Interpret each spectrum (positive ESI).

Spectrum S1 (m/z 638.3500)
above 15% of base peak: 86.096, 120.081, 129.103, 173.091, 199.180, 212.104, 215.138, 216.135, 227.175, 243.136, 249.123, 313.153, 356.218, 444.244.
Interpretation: Low-mass fragments fit 129.103 C6H13N2O+, 120.081 C8H10N+, 86.096 C5H12N+. Commonly read as 120.081 (phenylalanine immonium), 86.096 (leucine or isoleucine immonium), though other structures fit. Formula: undetermined. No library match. Retention 212 s.

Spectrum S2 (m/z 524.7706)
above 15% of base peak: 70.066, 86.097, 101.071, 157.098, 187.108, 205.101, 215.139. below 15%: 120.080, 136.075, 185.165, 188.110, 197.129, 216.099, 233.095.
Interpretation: Low-mass fragments fit 157.098 C7H13N2O2+, 120.080 C8H10N+, 101.071 C4H9N2O+, 86.097 C5H12N+. Commonly read as 86.097 (leucine or isoleucine immonium), though other structures fit. Formula: undetermined. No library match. Retention 214 s.

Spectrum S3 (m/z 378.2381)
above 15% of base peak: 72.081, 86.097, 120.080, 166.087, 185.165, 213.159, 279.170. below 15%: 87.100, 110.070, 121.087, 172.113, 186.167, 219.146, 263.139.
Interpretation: Tentatively Val-Ile-Phe, CCC(C)C(NC(=O)C(N)C(C)C)C(=O)NC(Cc1ccccc1)C(=O)O or a related isomer (C20H31N3O4, [M+H]+). Likely class: Polypeptides. Retention 214 s.
Candidates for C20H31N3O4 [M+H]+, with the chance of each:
Val-Leu-Phe, CC(C)CC(NC(=O)C(N)C(C)C)C(=O)NC(Cc1ccccc1)C(=O)O (0.19)
Val-Ile-Phe, CCC(C)C(NC(=O)C(N)C(C)C)C(=O)NC(Cc1ccccc1)C(=O)O (0.08)
something else (0.73)
Peaks:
72.081: C4H10N+
86.097: C5H12N+
120.080: C8H10N+
166.087: C9H12NO2+
185.165: C10H21N2O+ (loss of C10H11NO3)
263.139: C14H19N2O3+ (loss of C6H13NO)
279.170: C15H23N2O3+ (loss of C5H9NO)

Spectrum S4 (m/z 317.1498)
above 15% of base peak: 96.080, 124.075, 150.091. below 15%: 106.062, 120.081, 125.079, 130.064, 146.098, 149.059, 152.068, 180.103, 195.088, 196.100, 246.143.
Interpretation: Likely formula C17H20N2O4 ([M+H]+, ion C17H21N2O4+). Likely class: Carboxylic acids and derivatives. Retention 215 s.
Peaks:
96.080: C6H10N+
120.081: C8H10N+ (loss of C9H11NO4)
124.075: C7H10NO+ (loss of C10H11NO3)
130.064: C9H8N+ (loss of C8H13NO4)
149.059: C9H9O2+ (loss of C8H12N2O2)
150.091: C9H12NO+ (loss of C8H9NO3)
180.103: C10H14NO2+ (loss of C7H7NO2)
195.088: C10H13NO3+•

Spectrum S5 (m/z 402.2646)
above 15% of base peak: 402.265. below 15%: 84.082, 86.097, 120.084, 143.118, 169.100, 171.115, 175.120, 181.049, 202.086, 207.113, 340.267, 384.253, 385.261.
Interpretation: Tentative composition C24H36NO4+. Retention 216 s.
Candidates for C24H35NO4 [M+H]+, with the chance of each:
Aspochalasin D, CC1=CC2C=C(C)C(C)C3C(CC(C)C)N=C(O)C23C(=O)C=CC(O)C(O)CC1 (0.14)
Aspochalasin M, CC1=CC2C=C(C)C(C)C3C(CC(C)C)NC(=O)C23C(=O)CCC(O)C(=O)CC1 (0.13)
Flavipesine A, C=C1CCC(O)C23CCC(O)(O2)C24C(=O)NC(CC(C)C)C2C(C)C(C)=CC4C13 (0.08)
something else (0.65)
Peaks:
86.097: C5H12N+
181.049: C9H9O4+
202.086: C12H12NO2+
384.253: C24H34NO3+ (loss of H2O)
385.261: C24H35NO3+•
402.265: C24H36NO4+ precursor

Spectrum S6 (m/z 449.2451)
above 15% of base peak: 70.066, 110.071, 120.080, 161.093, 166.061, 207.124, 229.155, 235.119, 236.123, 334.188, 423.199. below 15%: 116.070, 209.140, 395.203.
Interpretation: Reads as magnesium adduct ion (MgC17H37N4O8+). Retention 219 s.

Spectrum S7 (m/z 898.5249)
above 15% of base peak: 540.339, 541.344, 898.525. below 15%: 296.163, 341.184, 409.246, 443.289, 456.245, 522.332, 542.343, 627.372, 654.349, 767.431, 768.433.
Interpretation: Tentative composition C41H72N9O13+. Retention 224 s.
Peaks:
341.184: C16H21N8O+
522.332: C31H44N3O4+
654.349: C33H52NO12+
898.525: C41H72N9O13+ precursor

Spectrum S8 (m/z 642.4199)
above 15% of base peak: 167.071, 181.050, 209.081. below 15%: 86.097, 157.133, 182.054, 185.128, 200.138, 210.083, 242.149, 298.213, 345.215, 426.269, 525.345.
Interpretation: Likely formula C30H55N7O8 ([M+H]+, ion C30H56N7O8+). This scan alone may not settle the call. Retention 224 s.
Peaks:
86.097: C5H12N+
167.071: C9H11O3+
181.050: C9H9O4+
185.128: C9H17N2O2+
209.081: C11H13O4+
242.149: C11H20N3O3+

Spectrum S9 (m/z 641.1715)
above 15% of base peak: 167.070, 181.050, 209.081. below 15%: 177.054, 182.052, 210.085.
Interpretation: Tentative composition C28H33O17+. Retention 226 s.
Peaks:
167.070: C9H11O3+
181.050: C9H9O4+
209.081: C11H13O4+

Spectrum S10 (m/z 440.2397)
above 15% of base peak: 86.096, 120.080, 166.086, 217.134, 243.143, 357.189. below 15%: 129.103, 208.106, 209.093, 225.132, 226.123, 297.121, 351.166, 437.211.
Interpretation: Low-mass fragments fit 129.103 C6H13N2O+, 120.080 C8H10N+, 86.096 C5H12N+. Commonly read as 120.080 (phenylalanine immonium), 86.096 (leucine or isoleucine immonium), though other structures fit. Formula: undetermined. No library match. Retention 229 s.

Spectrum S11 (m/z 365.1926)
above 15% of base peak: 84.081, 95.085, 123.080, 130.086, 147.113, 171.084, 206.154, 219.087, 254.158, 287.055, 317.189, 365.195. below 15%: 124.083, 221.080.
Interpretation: Likely formula C16H32N2O3S2 ([M+H]+, ion C16H33N2O3S2+). Likely class: Carboxylic acids and derivatives. Retention 235 s.
Candidates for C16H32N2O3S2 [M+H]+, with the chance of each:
CSCCC(CCCCC(=O)NCCCCC(N)C(=O)O)SC (in silico) (0.18)
something else (0.82)
Peaks:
84.081: C5H10N+
95.085: C7H11+
123.080: C8H11O+
130.086: C6H12NO2+
147.113: C6H15N2O2+
171.084: C9H15OS+ (loss of C7H18N2O2S)
206.154: C13H20NO+ (loss of C3H13NO2S2)
219.087: C10H19OS2+ (loss of C6H14N2O2)
254.158: C14H24NOS+ (loss of C2H9NO2S)
317.189: C15H29N2O3S+ (loss of CH4S)
365.195: C16H33N2O3S2+ precursor

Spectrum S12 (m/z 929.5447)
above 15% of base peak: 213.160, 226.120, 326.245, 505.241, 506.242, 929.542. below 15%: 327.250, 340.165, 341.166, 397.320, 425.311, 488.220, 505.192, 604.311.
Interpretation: Likely formula C45H72N10O11 ([M+H]+, ion C45H73N10O11+). Retention 237 s.
Peaks:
213.160: C11H21N2O2+
226.120: C12H18O4+•
929.542: C45H73N10O11+ precursor

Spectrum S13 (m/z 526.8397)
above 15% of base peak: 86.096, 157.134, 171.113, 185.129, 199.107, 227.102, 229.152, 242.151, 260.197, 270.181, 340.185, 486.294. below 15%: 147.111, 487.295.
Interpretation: Low-mass fragments fit 157.134 C8H17N2O+, 86.096 C5H12N+. Commonly read as 86.096 (leucine or isoleucine immonium), though other structures fit. Formula: undetermined. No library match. Retention 238 s.

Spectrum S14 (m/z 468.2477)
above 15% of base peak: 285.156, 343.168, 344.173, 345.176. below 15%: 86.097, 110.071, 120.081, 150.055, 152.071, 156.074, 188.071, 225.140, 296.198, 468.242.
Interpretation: Tentative composition C26H34N3O5+. Possibly formed in the source. Retention 239 s.
Peaks:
86.097: C5H12N+
110.071: C5H8N3+
120.081: C8H10N+
150.055: C8H8NO2+
152.071: C8H10NO2+
188.071: C11H10NO2+
285.156: C14H23NO5+•
296.198: C15H26N3O3+ (loss of C11H8O2)
344.173: C19H24N2O4+•

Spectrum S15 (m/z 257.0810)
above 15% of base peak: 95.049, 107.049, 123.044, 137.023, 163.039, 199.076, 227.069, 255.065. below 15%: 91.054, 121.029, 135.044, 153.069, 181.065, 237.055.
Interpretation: Likely Dihydrodaidzein, O=C1c2ccc(O)cc2OCC1c1ccc(O)cc1 (C15H12O4, [M+H]+). Likely class: Isoflavonoids. Retention 240 s.
Candidates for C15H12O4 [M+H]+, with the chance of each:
Dihydrodaidzein, O=C1c2ccc(O)cc2OCC1c1ccc(O)cc1 (0.78)
isoliquiritigenin, O=C(C=Cc1ccc(O)cc1)c1ccc(O)cc1O (0.04)
5-hydroxy-3-(4-hydroxyphenyl)-2,3-dihydrochromen-4-one, O=C1c2c(O)cccc2OCC1c1ccc(O)cc1 (0.03)
something else (0.15)
Peaks:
91.054: C7H7+ benzyl/tropylium
95.049: C6H7O+ (piece *c1ccc(O)cc1)
107.049: C7H7O+ (loss of C8H6O3)
123.044: C7H7O2+ (loss of C8H6O2)
135.044: C8H7O2+ (loss of C7H6O2)
137.023: C7H5O3+ (loss of C8H8O)
163.039: C9H7O3+ (piece *C1COc2cc(O)ccc2C1=O)
181.065: C13H9O+ (loss of C2H4O3)
199.076: C13H11O2+ (loss of C2H2O2)

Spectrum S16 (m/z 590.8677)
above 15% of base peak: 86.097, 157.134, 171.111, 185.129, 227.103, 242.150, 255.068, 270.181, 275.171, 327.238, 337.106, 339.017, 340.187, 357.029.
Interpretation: Low-mass fragments fit 157.134 C8H17N2O+, 86.097 C5H12N+. Commonly read as 86.097 (leucine or isoleucine immonium), though other structures fit. Formula: undetermined. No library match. Retention 240 s.

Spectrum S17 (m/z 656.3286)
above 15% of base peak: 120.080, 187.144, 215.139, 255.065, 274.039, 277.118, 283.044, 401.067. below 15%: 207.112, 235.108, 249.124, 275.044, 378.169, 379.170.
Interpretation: Likely formula C33H45N5O9 ([M+H]+, ion C33H46N5O9+). Likely class: Carboxylic acids and derivatives. This scan alone may not settle the call. Retention 240 s.
Candidates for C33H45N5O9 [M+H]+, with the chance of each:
CCC(C)C(NC(=O)C(NC(=O)C(CCC(=O)O)NC(=O)C(N)Cc1ccccc1)C(C)O)C(=O)NC(Cc1ccccc1)C(=O)O (in silico) (0.10)
CC(C)CC(NC(=O)C(NC(=O)C(CCC(=O)O)NC(=O)C(N)Cc1ccccc1)C(C)O)C(=O)NC(Cc1ccccc1)C(=O)O (in silico) (0.06)
something else (0.84)
Peaks:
120.080: C8H10N+
187.144: C9H19N2O2+
207.112: C9H13N5O+•
215.139: C10H19N2O3+
235.108: C12H15N2O3+
249.124: C13H17N2O3+
255.065: C15H11O4+
277.118: C14H17N2O4+
283.044: C12H11O8+
379.170: C13H25N5O8+•

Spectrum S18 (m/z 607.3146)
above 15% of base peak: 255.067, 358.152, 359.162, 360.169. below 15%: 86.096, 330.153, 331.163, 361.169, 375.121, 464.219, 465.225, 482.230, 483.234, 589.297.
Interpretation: Likely formula C33H42N4O7 ([M+H]+, ion C33H43N4O7+). This scan alone may not settle the call. Retention 241 s.
Peaks:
86.096: C5H12N+
358.152: C19H22N2O5+•
359.162: C19H23N2O5+
360.169: C19H24N2O5+•
464.219: C26H30N3O5+ (loss of C7H13NO2)
482.230: C26H32N3O6+ (loss of C7H11NO)

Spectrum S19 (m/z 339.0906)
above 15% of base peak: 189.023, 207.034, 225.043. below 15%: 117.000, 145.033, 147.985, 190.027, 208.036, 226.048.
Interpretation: Likely siloxane background ion. Retention 243 s.

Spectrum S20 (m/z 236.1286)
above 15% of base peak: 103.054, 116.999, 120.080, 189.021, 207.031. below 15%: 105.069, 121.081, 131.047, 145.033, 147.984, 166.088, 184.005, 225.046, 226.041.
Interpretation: Tentative composition C13H18NO3+. This spectrum alone may not be enough to confirm it. Some main peaks are unassigned, so the spectrum may be mixed. Retention 244 s.

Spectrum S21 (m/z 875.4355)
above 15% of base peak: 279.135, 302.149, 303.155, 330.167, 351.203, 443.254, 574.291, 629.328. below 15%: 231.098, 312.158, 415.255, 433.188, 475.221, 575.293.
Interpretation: Tentative composition C41H63N8O11S+. Retention 247 s.

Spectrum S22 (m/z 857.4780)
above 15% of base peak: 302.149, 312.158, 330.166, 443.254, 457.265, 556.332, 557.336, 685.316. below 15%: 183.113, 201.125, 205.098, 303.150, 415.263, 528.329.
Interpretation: Tentative composition C42H65N8O11+. Retention 255 s.
Peaks:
183.113: C9H15N2O2+
201.125: C12H15N3+•
205.098: C11H13N2O2+
302.149: C16H20N3O3+
443.254: C25H35N2O5+

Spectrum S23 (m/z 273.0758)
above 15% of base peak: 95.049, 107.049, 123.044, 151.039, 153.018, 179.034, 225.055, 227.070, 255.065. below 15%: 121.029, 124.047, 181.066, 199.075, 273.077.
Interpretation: Tentatively BIDD:ER0071, O=C1c2c(O)cc(O)cc2OCC1c1ccc(O)cc1 (C15H12O5, [M+H]+). Likely class: Isoflavonoids. Retention 259 s.
Candidates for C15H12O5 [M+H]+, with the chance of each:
BIDD:ER0071, O=C1c2c(O)cc(O)cc2OCC1c1ccc(O)cc1 (0.51)
6-Hydroxydihydrodaidzein, O=C1c2cc(O)c(O)cc2OCC1c1ccc(O)cc1 (0.18)
8-Hydroxydihydrodaidzein, O=C1c2ccc(O)c(O)c2OCC1c1ccc(O)cc1 (0.05)
7,8-dihydroxy-3-(4-hydroxyphenyl)-3,4-dihydrochromen-2-one, O=C1Oc2c(ccc(O)c2O)CC1c1ccc(O)cc1 (0.04)
something else (0.22)
Peaks:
95.049: C6H7O+ (loss of C9H6O4)
107.049: C7H7O+ (loss of C8H6O4)
121.029: C7H5O2+ (loss of C8H8O3)
123.044: C7H7O2+ (loss of C8H6O3)
151.039: C8H7O3+ (loss of C7H6O2)
153.018: C7H5O4+ (loss of C8H8O)
179.034: C9H7O4+ (loss of C6H6O)
199.075: C13H11O2+ (loss of C2H2O3)
225.055: C14H9O3+ (loss of CH4O2)
227.070: C14H11O3+ (loss of CH2O2)
255.065: C15H11O4+ (loss of H2O)
273.077: C15H13O5+ precursor

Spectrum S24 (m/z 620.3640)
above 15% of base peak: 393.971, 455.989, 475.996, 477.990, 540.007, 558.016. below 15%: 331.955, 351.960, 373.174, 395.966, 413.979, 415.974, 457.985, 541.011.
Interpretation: Tentative composition C31H50N5O8+. This scan alone may not settle the call. Some main peaks are unassigned, so the spectrum may be mixed. Retention 260 s.

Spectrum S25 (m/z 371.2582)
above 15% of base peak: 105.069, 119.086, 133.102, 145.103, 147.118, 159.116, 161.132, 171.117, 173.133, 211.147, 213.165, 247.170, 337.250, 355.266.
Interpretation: The ion is C24H35O3+. This scan alone may not settle the call. Retention 262 s.

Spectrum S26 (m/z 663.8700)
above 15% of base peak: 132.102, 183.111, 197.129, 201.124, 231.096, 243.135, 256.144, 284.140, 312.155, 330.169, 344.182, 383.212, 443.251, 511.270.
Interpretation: Low-mass fragments fit 132.102 C6H14NO2+. Formula: undetermined. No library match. Retention 272 s.

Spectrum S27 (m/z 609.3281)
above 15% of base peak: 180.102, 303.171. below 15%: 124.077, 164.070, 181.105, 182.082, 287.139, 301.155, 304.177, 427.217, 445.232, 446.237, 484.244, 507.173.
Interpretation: Likely formula C33H44N4O7 ([M+H]+, ion C33H45N4O7+). Likely class: Tetrapyrroles and derivatives. Retention 274 s.
Candidates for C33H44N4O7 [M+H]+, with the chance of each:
CCC1=C(C)C(Cc2[nH]c(Cc3[nH]c(CC4NC(=O)C(C)=C4CCO)c(C)c3CCC(=O)O)c(CCC(=O)O)c2C)NC1=O (0.30)
CC=C1C(=O)NC(Cc2[nH]c(Cc3[nH]c(=CC4NC(=O)C(C)C4CC)c(=CO)c3CCC(=O)O)c(CCC(=O)O)c2C)C1C (0.04)
CCC1C(=O)NC(Cc2[nH]c(Cc3[nH]c(C=C4NC(=O)C(C)C4CC)c(C)c3CCC(=O)O)c(CCC(=O)O)c2C)C1=CO (0.04)
something else (0.62)
Peaks:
124.077: C7H10NO+
164.070: C9H10NO2+
180.102: C10H14NO2+
287.139: C16H19N2O3+
301.155: C17H21N2O3+
303.171: C17H23N2O3+
484.244: C26H34N3O6+ (loss of C7H11NO)

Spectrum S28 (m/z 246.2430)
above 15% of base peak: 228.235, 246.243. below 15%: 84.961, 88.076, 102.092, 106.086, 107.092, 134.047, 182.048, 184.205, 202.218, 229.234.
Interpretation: The ion is C14H32NO2+. This scan alone may not settle the call. Retention 276 s.

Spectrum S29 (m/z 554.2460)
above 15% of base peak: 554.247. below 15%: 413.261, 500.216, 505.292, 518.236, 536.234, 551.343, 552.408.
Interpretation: Neutral losses: H2O to 536.234, 3 H2O to 500.216. Formula: undetermined. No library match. Retention 276 s.

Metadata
Organism or sample type: Acinonyx jubatus
MS platform: maXis
Preparation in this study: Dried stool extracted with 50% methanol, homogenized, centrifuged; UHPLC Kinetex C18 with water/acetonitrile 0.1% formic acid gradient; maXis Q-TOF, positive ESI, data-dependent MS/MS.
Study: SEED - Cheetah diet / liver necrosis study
